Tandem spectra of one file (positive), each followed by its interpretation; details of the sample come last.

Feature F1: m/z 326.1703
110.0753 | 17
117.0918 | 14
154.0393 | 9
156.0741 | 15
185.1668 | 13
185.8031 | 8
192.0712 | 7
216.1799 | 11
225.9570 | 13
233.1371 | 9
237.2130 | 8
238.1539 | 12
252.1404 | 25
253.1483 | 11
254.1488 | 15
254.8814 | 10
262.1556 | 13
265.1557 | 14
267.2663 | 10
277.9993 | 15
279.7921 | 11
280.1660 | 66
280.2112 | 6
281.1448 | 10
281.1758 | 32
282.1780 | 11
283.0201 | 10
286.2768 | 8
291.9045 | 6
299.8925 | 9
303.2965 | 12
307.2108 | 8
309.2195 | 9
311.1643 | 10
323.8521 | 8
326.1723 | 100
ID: Tentative composition C15H24N3O5+. This scan alone may not settle the call. RT = 134 s

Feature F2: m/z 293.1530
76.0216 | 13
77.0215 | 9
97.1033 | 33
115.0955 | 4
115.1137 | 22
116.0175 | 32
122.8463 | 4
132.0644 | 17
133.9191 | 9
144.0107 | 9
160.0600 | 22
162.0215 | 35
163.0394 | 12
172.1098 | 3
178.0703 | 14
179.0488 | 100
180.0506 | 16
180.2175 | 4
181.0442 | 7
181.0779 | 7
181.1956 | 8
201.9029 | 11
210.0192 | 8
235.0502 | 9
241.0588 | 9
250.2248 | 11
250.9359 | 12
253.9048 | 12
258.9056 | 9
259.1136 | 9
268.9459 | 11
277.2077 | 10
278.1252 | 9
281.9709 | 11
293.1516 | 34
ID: Ion C12H25N2O4S+, likely [M+H]+ of C12H24N2O4S; structure open. RT = 137 s.
Chance of each structure for C12H24N2O4S [M+H]+: 0.44 S-(1-hydroxy-3-methylhexan-3-yl)-cysteinylglycine, CCCC(C)(CCO)SCC(N)C(=O)NCC(=O)O; 0.09 CCCC(SCC(N)C(=O)NCC(=O)O)C(C)CO; 0.08 CCCC(C)(CCO)NC(CS)C(=O)NCC(=O)O; 0.39 other
Peaks: 293.1516 precursor; 181.0779 C9H13N2S+; 179.0488 C5H11N2O3S+; 162.0215 C5H8NO3S+; 160.0600 C6H10NO4+; 144.0107 C5H6NO2S+; 132.0644 C5H10NO3+; 116.0175 C4H6NOS+; 76.0216 C2H6NS+

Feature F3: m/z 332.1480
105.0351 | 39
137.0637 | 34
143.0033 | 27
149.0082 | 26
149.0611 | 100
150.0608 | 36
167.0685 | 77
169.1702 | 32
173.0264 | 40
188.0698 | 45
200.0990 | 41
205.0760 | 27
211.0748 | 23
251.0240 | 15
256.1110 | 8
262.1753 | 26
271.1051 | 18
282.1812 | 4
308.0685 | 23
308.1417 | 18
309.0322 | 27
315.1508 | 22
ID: Tentative composition C18H22NO5+. This scan alone may not settle the call. Some main peaks are unassigned, so the spectrum may be mixed. RT = 140 s

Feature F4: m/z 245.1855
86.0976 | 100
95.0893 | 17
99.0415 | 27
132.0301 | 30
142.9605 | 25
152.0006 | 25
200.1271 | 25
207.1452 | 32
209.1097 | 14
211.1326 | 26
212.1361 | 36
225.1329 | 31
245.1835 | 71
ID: Ion formula C12H25N2O3+; adduct and structure open. This scan alone may not settle the call. Some main peaks are unassigned, so the spectrum may be mixed. RT = 141 s

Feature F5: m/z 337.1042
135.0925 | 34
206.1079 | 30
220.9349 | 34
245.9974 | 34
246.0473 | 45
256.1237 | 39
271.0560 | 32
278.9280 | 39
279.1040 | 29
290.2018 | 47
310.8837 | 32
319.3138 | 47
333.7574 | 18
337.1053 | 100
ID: Tentative composition C18H18NaO5+. Another ion of the same compound would help confirm this. RT = 141 s

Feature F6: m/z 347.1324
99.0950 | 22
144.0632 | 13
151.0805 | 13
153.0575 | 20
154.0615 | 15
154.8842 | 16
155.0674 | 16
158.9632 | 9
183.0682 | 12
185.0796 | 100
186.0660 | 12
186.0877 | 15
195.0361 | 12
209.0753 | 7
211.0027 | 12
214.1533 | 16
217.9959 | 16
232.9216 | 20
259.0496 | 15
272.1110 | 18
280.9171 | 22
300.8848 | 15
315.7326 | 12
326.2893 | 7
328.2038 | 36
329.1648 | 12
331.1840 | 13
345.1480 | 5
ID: Ion formula C15H23O9+; adduct and structure open. This scan alone may not settle the call. Some main peaks are unassigned, so the spectrum may be mixed. RT = 142 s

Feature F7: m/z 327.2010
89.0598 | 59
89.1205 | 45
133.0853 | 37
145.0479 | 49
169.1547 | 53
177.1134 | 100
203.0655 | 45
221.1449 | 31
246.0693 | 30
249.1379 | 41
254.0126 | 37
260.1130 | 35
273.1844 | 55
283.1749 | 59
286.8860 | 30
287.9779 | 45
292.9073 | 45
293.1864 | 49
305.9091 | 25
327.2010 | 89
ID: Likely heptaethylene glycol, OCCOCCOCCOCCOCCOCCOCCO (C14H30O8, [M+H]+). Some main peaks are unassigned, so the spectrum may be mixed. RT = 143 s

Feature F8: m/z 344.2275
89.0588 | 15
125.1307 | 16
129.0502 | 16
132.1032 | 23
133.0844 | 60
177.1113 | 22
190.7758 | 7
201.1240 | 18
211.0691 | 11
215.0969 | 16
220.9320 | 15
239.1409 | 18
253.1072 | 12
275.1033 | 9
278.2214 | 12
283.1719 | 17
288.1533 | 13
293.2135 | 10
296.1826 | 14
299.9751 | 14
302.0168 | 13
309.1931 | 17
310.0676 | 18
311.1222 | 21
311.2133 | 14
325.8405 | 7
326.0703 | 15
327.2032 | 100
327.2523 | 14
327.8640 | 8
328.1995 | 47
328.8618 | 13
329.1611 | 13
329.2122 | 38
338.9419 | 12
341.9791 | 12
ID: Ion formula C14H34NO8+; adduct and structure open. This scan alone may not settle the call. Some main peaks are unassigned, so the spectrum may be mixed. RT = 144 s

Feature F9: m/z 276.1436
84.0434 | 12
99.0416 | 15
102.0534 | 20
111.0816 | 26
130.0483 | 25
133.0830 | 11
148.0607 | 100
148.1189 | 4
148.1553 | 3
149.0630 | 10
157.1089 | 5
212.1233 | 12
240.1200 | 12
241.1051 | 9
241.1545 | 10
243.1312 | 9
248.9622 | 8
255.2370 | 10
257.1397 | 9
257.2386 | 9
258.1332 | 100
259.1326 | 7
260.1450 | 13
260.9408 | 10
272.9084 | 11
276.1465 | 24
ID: Ion C12H22NO6+, likely [M+H]+ of C12H21NO6; structure open. This scan alone may not settle the call. RT = 146 s.
Chance of each structure for C12H21NO6 [M+H]+: 0.07 CCCC(O)CCC(=O)NC(CCC(=O)O)C(=O)O (in silico); 0.07 2-(3-hydroxyheptanoylamino)pentanedioic acid, CCCCC(O)CC(=O)NC(CCC(=O)O)C(=O)O (in silico); 0.86 other
Peaks: 276.1465 precursor; 258.1332 C12H20NO5+ (loss of H2O); 241.1051 C12H17O5+ (loss of H2O + NH3); 148.0607 C5H10NO4+; 130.0483 C5H8NO3+; 111.0816 C7H11O+; 102.0534 C4H8NO2+; 84.0434 C4H6NO+

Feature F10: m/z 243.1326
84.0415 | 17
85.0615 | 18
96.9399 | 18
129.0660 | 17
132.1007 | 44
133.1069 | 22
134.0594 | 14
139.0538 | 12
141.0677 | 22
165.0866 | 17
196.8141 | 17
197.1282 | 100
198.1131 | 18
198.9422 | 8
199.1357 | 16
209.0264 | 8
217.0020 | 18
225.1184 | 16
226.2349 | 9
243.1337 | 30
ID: Ion C11H19N2O4+, likely [M+H]+ of C11H18N2O4; structure open. RT = 148 s.
Chance of each structure for C11H18N2O4 [M+H]+: 0.35 Pyroglutamylleucine, CC(C)CC(NC(=O)C1CCC(=O)N1)C(=O)O; 0.08 PyroglutamylIsoleucine, CCC(C)C(NC(=O)C1CCC(=O)N1)C(=O)O; 0.57 other
Peaks: 243.1337 precursor; 198.1131 C10H16NO3+ (loss of CH3NO); 197.1282 C10H17N2O2+ (loss of CH2O2); 165.0866 C5H13N2O4+ (loss of C6H6); 134.0594 C8H8NO+; 132.1007 C6H14NO2+; 129.0660 C5H9N2O2+

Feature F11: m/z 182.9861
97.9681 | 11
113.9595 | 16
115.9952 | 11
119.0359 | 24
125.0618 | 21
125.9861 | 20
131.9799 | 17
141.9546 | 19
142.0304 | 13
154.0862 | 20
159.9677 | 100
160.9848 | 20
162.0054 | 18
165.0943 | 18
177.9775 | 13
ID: Reads as inorganic or metal-containing ion. This scan alone may not settle the call. RT = 151 s

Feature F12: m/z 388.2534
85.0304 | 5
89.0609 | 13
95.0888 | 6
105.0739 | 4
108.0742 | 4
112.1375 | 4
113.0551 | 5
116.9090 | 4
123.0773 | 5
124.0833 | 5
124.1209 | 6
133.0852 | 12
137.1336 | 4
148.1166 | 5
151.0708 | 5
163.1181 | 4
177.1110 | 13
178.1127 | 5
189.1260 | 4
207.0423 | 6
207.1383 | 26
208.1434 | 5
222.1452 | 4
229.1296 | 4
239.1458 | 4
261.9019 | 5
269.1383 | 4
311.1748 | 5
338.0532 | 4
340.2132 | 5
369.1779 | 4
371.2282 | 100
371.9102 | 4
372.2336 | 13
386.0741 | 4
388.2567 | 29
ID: Likely Octaethylene glycol, OCCOCCOCCOCCOCCOCCOCCOCCO (C16H34O9, [M+NH4]+). This scan alone may not settle the call. RT = 151 s.
Chance of each structure for C16H34O9 [M+NH4]+: 0.78 Octaethylene glycol, OCCOCCOCCOCCOCCOCCOCCOCCO; 0.22 other
Peaks: 388.2567 precursor; 371.2282 C16H35O9+ (loss of NH3); 207.1383 C13H19O2+; 177.1110 C8H17O4+; 133.0852 C6H13O3+; 89.0609 C4H9O2+

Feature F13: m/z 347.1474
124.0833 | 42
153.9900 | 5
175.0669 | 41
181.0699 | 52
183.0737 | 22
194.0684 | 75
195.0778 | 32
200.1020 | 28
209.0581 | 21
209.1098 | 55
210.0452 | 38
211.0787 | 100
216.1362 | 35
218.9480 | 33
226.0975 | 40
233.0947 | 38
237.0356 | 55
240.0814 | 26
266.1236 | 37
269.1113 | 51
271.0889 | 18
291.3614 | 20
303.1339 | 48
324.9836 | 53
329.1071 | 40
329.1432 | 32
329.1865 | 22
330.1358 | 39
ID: Tentative composition C19H23O6+. This scan alone may not settle the call. Some main peaks are unassigned, so the spectrum may be mixed. RT = 155 s

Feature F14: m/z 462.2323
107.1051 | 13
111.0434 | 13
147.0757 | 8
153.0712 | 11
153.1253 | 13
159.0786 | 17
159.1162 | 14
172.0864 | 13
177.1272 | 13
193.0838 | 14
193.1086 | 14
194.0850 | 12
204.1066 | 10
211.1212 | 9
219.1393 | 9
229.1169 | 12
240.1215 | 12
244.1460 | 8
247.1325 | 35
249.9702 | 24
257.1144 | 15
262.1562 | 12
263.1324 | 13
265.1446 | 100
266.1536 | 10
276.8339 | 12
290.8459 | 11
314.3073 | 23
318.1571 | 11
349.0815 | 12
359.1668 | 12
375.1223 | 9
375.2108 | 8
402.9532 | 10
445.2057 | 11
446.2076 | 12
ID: Ion C21H36NO10+, likely [M+NH4]+ of C21H32O10; structure open. This scan alone may not settle the call. RT = 156 s.
Chance of each structure for C21H32O10 [M+NH4]+: 0.42 dihydrophaseic acid 4-O-glucoside, CC(C=CC1(O)C2(C)COC1(C)CC(OC1OC(CO)C(O)C(O)C1O)C2)=CC(=O)O; 0.58 other
Peaks: 445.2057 C21H33O10+ (loss of NH3); 359.1668 C17H27O8+; 318.1571 C14H24NO7+; 266.1536 C18H20NO+; 265.1446 C15H21O4+; 247.1325 C15H19O3+; 240.1215 C12H18NO4+; 219.1393 C14H19O2+; 177.1272 C12H17O+; 159.1162 C12H15+; 153.0712 C12H9+; 111.0434 C6H7O2+

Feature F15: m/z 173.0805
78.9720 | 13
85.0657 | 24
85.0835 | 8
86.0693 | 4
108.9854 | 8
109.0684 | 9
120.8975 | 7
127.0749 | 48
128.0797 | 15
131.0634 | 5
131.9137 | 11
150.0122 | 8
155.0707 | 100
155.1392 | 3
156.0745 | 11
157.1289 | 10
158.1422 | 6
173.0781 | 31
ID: Ion C8H13O4+, likely [M+H]+ of C8H12O4; structure open. This scan alone may not settle the call. RT = 157 s.
Chance of each structure for C8H12O4 [M+H]+: 0.05 2,3,3-trimethyl-5-oxooxolane-2-carboxylic acid, CC1(C)CC(=O)OC1(C)C(=O)O; 0.95 other
Peaks: 155.0707 C8H11O3+ (loss of H2O); 127.0749 C7H11O2+ (loss of CH2O2); 85.0657 C5H9O+ (loss of C3H4O3)

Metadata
Sample origin: Homo sapiens
Acquired on: maXis
Method: C18 positive ESI, maXis Q-TOF
Time: week 1.5
Material: skin swab, Armpit
Clinical group: healthy
Treatment: no beauty products
Data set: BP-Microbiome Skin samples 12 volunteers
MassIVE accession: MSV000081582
